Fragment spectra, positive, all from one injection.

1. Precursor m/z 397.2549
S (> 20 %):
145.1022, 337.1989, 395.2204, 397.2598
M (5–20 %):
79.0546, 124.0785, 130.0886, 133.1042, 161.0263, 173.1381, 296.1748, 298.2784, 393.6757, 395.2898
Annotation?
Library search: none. No confident formula. Small ions: 145.1022 C11H13+, 79.0546 C6H7+. Retention time: 6.0 min.

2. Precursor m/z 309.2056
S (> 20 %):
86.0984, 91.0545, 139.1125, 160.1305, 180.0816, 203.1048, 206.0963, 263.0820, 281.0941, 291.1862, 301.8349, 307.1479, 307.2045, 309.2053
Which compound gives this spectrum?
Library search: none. No confident formula. Small ions: 91.0545 C7H7+. Retention time: 3.8 min.

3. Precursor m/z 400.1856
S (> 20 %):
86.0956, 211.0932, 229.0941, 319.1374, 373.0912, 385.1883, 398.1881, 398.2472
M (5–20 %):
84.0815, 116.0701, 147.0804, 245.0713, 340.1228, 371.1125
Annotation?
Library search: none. No confident formula. Small ions: 116.0701 C5H10NO2+, 86.0956 C5H12N+, 84.0815 C5H10N+. Retention time: 3.1 min.

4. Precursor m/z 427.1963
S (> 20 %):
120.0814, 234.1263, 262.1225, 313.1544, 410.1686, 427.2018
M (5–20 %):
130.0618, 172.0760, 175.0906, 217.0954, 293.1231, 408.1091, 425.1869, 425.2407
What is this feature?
Best ion formula, uncertain: C22H27N4O5+. Estimated probability 0.58. Retention time: 3.0 min.
Possible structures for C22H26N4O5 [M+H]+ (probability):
Asn-Phe-Phe, NC(=O)CC(N)C(=O)NC(Cc1ccccc1)C(=O)NC(Cc1ccccc1)C(=O)O (0.29)
Phe-Asn-Phe, NC(=O)CC(NC(=O)C(N)Cc1ccccc1)C(=O)NC(Cc1ccccc1)C(=O)O (0.20)
something else (0.51)
Assigned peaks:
427.2018: C22H27N4O5+ precursor
313.1544: C18H21N2O3+ (loss of C4H6N2O2)
293.1231: C13H17N4O4+ (loss of C9H10O)
262.1225: C18H16NO+ (loss of C4H11N3O4)
234.1263: C14H18O3+•
172.0760: C11H10NO+
130.0618: C4H8N3O2+
120.0814: C8H10N+

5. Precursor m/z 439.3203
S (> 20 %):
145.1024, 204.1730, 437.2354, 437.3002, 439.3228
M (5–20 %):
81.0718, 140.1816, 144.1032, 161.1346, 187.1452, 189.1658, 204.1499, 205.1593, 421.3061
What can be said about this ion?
Best ion formula, uncertain: C29H43O3+. A better scan would help confirm this. Much of the strong signal is not assigned to this ion. Retention time: 5.7 min.

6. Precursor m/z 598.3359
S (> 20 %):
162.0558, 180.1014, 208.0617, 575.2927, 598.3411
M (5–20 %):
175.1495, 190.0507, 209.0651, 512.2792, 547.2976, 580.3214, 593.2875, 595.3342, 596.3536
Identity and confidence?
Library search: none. Formula candidates: C27H53NO11P+ (score 0.46, explains 69%); C34H48NO8+ (score 0.40, explains 65%); C32H49NNaO8+ (score 0.11, explains 66%). Retention time: 6.0 min.

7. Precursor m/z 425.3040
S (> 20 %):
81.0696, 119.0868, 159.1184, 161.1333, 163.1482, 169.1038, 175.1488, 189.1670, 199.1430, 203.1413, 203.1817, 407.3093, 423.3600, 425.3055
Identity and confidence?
Best ion formula, uncertain: C28H41O3+. Possibly formed in the source. Retention time: 6.2 min.

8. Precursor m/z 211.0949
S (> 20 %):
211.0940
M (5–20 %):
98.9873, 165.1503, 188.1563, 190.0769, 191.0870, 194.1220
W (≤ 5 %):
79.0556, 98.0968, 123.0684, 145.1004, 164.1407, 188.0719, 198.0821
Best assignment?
The ion is C9H16NaO4+. This ion alone may not settle the call. Retention time: 3.2 min.

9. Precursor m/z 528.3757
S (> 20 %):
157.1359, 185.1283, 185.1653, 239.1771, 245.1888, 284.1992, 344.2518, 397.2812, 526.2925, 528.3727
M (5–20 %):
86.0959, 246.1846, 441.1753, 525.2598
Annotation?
Best ion formula, uncertain: C26H50N5O6+. Estimated probability 0.63. Retention time: 3.6 min.
Possible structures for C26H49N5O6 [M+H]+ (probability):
CC(C)CC(N)C(=O)NC(C(=O)NC(C)C(=O)NC(CC(C)C)C(=O)NC(CC(C)C)C(=O)O)C(C)C (0.14)
something else (0.86)
Assigned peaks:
528.3727: C26H50N5O6+ precursor
397.2812: C20H37N4O4+ (loss of C6H13NO2)
239.1771: C13H23N2O2+
185.1653: C10H21N2O+
185.1283: C9H17N2O2+
86.0959: C5H12N+

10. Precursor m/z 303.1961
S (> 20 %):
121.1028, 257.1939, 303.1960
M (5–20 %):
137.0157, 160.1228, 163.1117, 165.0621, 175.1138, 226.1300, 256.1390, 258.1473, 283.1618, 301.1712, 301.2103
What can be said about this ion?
Best ion formula, uncertain: C19H27O3+. Much of the strong signal is not assigned to this ion. Retention time: 6.3 min.

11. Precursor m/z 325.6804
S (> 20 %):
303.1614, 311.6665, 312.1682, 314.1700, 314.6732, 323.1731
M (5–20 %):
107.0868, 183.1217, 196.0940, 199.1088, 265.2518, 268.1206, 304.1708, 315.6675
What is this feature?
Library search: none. No confident formula. Small ions: 107.0868 C8H11+. Retention time: 5.5 min.

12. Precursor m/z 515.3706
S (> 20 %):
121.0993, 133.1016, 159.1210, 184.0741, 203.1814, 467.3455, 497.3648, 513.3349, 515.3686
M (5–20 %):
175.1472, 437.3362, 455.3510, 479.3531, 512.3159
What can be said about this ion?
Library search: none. No confident formula. Neutral losses: C2H4O2 to 455.3510. Small ions: 133.1016 C10H13+. Retention time: 6.6 min.

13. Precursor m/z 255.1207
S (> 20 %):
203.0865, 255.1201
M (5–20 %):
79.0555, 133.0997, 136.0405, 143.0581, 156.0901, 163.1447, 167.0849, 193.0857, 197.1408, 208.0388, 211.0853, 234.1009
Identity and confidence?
The ion is C11H20NaO5+. This ion alone may not settle the call. Retention time: 3.1 min.

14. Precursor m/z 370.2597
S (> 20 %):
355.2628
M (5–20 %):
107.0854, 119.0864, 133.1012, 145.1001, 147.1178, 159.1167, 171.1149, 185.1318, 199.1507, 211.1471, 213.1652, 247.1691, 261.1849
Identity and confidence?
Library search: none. No confident formula. Small ions: 159.1167 C12H15+, 147.1178 C11H15+, 133.1012 C10H13+, 119.0864 C9H11+, 107.0854 C8H11+. Retention time: 4.8 min.

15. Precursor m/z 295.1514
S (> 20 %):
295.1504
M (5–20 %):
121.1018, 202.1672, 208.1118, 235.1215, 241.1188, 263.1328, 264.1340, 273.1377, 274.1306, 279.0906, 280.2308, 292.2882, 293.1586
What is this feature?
Best ion formula, uncertain: C14H24NaO5+. This ion alone may not settle the call. Retention time: 5.2 min.

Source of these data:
Source: Mus musculus
MS platform: maXis
Preparation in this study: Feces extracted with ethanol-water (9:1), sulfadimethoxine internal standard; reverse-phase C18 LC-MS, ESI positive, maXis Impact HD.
Health: FVB, CD8ko
Genotype: Cd8a knockout
Treatment: normal chow diet
Extract: ethanol-water (9:1)
Strain: FVB
Time: 2-4 months
Antibiotics: none
Material: feces
Method: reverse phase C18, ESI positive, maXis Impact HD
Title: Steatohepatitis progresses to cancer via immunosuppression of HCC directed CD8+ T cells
